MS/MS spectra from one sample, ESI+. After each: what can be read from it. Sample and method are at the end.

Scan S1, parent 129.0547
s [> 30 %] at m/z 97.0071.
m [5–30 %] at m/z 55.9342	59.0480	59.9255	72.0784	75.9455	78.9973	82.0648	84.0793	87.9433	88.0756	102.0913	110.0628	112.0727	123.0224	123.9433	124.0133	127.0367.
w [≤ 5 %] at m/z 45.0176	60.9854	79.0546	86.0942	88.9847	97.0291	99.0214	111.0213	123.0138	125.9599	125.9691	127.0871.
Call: Unassigned. RT = 355 s

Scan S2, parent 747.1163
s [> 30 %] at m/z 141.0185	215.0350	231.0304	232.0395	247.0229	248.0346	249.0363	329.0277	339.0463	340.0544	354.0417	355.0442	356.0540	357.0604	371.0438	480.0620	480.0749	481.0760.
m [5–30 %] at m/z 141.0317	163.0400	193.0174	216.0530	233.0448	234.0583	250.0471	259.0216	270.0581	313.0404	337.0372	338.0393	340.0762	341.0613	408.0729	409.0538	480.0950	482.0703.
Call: Tentative composition C36H27O18+. A better scan would help confirm this. RT = 361 s

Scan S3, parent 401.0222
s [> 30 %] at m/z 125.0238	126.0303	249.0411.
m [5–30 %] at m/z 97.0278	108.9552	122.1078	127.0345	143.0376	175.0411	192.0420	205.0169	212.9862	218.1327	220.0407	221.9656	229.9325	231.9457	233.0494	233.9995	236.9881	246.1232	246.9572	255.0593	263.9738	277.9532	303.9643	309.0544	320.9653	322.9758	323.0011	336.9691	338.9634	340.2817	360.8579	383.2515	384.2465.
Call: Precursor loses C6H6 to 322.9758. By mass alone: 125.0238 C6H5O3+. Ranked ion formulas (unconfirmed): C13H15N4O5P2S+ 0.19. RT = 369 s

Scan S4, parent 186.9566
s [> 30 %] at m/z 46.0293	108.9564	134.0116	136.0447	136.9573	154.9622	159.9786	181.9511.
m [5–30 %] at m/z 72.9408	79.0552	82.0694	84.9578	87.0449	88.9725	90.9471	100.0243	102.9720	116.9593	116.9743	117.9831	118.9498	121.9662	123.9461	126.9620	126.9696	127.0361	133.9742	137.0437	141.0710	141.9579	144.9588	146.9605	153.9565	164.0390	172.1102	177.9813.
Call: Likely inorganic or metal-containing ion. RT = 411 s

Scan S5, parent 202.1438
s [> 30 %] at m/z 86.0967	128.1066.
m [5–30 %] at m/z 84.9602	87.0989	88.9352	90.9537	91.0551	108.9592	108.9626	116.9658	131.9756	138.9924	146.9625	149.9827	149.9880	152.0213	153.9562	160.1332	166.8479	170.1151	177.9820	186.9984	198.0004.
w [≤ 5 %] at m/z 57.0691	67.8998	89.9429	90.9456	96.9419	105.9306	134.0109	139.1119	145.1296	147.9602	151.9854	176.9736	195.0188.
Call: Ion C10H20NO3+, likely [M+H]+ of C10H19NO3; structure open. RT = 423 s.
Assigned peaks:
160.1332 = C8H18NO2+
139.1119 = C9H15O+
128.1066 = C7H14NO+
91.0551 = C7H7+
86.0967 = C5H12N+
57.0691 = C4H9+

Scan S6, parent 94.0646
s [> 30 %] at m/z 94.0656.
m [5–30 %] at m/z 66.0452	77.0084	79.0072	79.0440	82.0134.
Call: Tentative composition C6H8N+. RT = 445 s

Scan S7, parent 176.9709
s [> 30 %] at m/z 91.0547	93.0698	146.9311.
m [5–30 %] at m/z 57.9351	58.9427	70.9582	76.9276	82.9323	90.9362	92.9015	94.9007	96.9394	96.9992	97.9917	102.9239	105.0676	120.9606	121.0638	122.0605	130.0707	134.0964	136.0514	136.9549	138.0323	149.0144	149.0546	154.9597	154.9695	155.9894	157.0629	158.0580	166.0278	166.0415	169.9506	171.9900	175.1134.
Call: Unknown. RT = 471 s

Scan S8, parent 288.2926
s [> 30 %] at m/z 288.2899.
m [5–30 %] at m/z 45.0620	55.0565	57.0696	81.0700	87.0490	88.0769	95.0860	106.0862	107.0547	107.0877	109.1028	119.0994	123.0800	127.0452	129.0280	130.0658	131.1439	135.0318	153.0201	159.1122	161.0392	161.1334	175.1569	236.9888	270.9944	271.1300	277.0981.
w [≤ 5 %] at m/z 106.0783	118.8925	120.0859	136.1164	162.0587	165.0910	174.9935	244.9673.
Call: By mass alone: 81.0700 C6H9+, 57.0696 C4H9+. RT = 489 s

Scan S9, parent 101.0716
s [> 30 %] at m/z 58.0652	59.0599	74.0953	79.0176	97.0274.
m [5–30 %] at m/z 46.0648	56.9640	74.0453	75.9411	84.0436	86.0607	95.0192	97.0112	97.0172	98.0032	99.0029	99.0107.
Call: Precursor loses HNCO to 58.0652. By mass alone: 86.0607 C4H8NO+, 84.0436 C4H6NO+, 59.0599 C2H7N2+, 58.0652 C3H8N+, 46.0648 C2H8N+. RT = 505 s

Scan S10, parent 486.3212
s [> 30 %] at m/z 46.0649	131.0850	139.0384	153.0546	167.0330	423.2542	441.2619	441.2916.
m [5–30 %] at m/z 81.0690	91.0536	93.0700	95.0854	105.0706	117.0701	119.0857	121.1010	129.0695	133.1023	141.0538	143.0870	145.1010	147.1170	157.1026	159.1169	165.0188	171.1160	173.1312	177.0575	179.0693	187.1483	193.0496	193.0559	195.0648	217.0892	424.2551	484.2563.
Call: Ranked ion formulas (unconfirmed): C29H44NO5+ 0.54. Assuming C29H44NO5+: main product ions: 441.2619 C27H37O5+, 423.2542 C27H35O4+, 195.0648 C10H11O4+, 193.0496 C10H9O4+, 187.1483 C14H19+, 179.0693 C10H11O3+, 171.1160 C13H15+, 167.0330 C8H7O4+, 165.0188 C8H5O4+, 159.1169 C12H15+, 153.0546 C8H9O3+, 147.1170 C11H15+, 145.1010 C11H13+, 141.0538 C7H9O3+, 139.0384 C7H7O3+, 131.0850 C10H11+, 129.0695 C10H9+, 121.1010 C9H13+, 119.0857 C9H11+, 117.0701 C9H9+, 105.0706 C8H9+, 95.0854 C7H11+, 93.0700 C7H9+, 91.0536 C7H7+, 81.0690 C6H9+, 46.0649 C2H8N+. RT = 513 s

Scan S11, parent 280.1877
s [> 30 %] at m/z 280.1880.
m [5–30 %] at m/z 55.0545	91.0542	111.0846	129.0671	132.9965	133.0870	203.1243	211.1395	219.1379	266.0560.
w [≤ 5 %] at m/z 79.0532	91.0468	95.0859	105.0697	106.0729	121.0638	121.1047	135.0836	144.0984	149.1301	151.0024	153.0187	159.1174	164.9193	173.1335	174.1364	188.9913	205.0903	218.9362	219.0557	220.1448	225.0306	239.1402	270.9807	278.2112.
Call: The ion is C14H27NNaO3+. This ion alone may not settle the call. RT = 518 s

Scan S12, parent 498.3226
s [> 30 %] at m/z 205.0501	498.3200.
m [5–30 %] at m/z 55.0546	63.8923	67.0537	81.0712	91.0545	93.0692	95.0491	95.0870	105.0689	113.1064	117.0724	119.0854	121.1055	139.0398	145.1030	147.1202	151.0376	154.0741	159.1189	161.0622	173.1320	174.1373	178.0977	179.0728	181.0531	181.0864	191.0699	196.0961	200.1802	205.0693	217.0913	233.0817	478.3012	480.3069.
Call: By mass alone: 173.1320 C13H17+, 119.0854 C9H11+, 113.1064 C6H13N2+, 93.0692 C7H9+, 91.0545 C7H7+, 67.0537 C5H7+, 55.0546 C4H7+. RT = 520 s

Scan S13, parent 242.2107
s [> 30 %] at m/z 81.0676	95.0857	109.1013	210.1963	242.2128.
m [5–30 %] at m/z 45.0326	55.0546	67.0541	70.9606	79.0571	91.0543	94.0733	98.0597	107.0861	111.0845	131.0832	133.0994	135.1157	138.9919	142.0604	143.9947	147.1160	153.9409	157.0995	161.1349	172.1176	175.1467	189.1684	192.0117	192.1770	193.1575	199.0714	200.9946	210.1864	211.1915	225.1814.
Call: The ion is C14H28NO2+. RT = 523 s

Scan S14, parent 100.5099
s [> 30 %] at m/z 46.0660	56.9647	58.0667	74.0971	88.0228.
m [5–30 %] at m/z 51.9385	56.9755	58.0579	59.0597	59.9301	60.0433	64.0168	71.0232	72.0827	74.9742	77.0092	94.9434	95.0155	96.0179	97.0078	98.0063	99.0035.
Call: Unknown. RT = 527 s

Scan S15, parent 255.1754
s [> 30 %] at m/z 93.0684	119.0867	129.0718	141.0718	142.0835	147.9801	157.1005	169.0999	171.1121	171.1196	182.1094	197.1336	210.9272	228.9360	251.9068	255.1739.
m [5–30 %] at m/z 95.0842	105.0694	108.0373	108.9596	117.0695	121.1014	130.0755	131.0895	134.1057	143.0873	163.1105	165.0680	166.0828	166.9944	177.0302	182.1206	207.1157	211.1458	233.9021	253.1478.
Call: By mass alone: 157.1005 C12H13+, 121.1014 C9H13+, 117.0695 C9H9+, 105.0694 C8H9+. RT = 530 s

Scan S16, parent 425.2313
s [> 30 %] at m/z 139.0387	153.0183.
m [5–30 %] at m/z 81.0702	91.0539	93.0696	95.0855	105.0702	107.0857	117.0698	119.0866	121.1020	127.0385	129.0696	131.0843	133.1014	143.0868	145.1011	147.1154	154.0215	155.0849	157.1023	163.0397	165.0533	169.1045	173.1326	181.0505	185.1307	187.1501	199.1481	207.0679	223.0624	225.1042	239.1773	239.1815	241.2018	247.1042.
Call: Tentative composition C26H33O5+. RT = 540 s.
Assigned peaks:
199.1481 = C15H19+
173.1326 = C13H17+
163.0397 = C9H7O3+
155.0849 = C12H11+
153.0183 = C7H5O4+
145.1011 = C11H13+
139.0387 = C7H7O3+
133.1014 = C10H13+
129.0696 = C10H9+
127.0385 = C6H7O3+
121.1020 = C9H13+
117.0698 = C9H9+
107.0857 = C8H11+
105.0702 = C8H9+
95.0855 = C7H11+
93.0696 = C7H9+
91.0539 = C7H7+
81.0702 = C6H9+

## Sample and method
Species: Dictyotales
MS platform: UHPLC-ESI-MS qTof
Study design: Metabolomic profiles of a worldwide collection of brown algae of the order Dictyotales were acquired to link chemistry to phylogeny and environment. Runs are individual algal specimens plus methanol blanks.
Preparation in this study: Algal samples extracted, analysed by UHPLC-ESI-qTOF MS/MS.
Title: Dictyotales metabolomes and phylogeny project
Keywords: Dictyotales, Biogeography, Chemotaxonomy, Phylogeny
